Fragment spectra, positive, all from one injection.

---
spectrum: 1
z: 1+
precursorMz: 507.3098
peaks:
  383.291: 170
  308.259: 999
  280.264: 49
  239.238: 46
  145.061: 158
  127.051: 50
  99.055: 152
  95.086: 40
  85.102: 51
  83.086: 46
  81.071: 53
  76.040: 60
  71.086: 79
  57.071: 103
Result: Low-mass fragments fit 99.055 C4H7N2O+, 85.102 C6H13+, 81.071 C6H9+, 76.040 C2H6NO2+, 71.086 C5H11+, 57.071 C4H9+. Formula candidates: C24H47N2O7S+ (97% of fragment height). RT 562 s.

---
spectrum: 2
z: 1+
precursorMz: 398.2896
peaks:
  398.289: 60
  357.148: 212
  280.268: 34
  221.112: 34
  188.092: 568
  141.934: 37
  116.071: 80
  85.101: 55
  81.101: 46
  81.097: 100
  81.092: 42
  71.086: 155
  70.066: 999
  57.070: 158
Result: Best ion formula, uncertain: C22H40NO5+. Confidence 0.61. RT 585 s.
Assigned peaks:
- m/z 57.070 C4H9+
- m/z 70.066 C4H8N+
- m/z 71.086 C5H11+
- m/z 85.101 C6H13+
- m/z 116.071 C5H10NO2+
- m/z 188.092 C8H14NO4+
- m/z 398.289 C22H40NO5+ precursor

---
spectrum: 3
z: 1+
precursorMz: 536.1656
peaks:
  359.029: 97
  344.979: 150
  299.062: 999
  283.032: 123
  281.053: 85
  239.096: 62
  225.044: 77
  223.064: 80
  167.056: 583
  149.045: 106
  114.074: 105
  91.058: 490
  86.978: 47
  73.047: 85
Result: Reads as siloxane background ion. Confidence 0.95. RT 634 s.

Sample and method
Organism or sample type: Cyanobacteria
MS platform: Q Exactive
Run details: method: Q Exactive positive, data-dependent top 15
Data set: Cyanobacteria 2286 metabolomics on Q Exactive
Repository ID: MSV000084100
